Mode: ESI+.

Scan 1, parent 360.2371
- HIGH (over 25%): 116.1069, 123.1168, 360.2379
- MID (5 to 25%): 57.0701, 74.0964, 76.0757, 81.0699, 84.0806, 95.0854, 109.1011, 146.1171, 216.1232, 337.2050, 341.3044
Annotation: Best ion formula, uncertain: C18H34NO6+. It comes off at 1.9 min.
Peaks: 360.2379 precursor; 216.1232 C10H18NO4+; 146.1171 C7H16NO2+; 123.1168 C9H15+; 116.1069 C6H14NO+; 109.1011 C8H13+; 95.0854 C7H11+; 84.0806 C5H10N+; 81.0699 C6H9+; 76.0757 C3H10NO+; 74.0964 C4H12N+; 57.0701 C4H9+

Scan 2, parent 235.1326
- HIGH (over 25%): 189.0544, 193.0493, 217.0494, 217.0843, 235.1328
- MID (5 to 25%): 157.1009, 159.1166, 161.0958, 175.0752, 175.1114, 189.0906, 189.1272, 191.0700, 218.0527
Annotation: The ion is C14H19O3+. Some main peaks are unassigned, so the spectrum may be mixed. It comes off at 1.9 min.

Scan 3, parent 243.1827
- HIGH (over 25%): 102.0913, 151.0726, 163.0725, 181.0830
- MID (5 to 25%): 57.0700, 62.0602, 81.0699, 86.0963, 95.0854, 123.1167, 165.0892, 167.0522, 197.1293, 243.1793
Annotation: Small ions: 123.1167 C9H15+, 102.0913 C5H12NO+, 95.0854 C7H11+, 86.0963 C5H12N+, 81.0699 C6H9+, 62.0602 C2H8NO+, 57.0700 C4H9+. Formula: undetermined. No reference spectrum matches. It comes off at 1.9 min.

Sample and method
Source: Alternaria
Instrument: Q Exactive
Study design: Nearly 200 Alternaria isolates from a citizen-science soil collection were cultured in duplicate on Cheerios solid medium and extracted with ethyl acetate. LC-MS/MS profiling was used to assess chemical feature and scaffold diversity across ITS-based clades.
Time: 3 weeks
Method: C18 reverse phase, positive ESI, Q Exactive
Extract: ethyl acetate
Material: fungal culture extract
Project: Chemical and Genetic Fungal Diversity
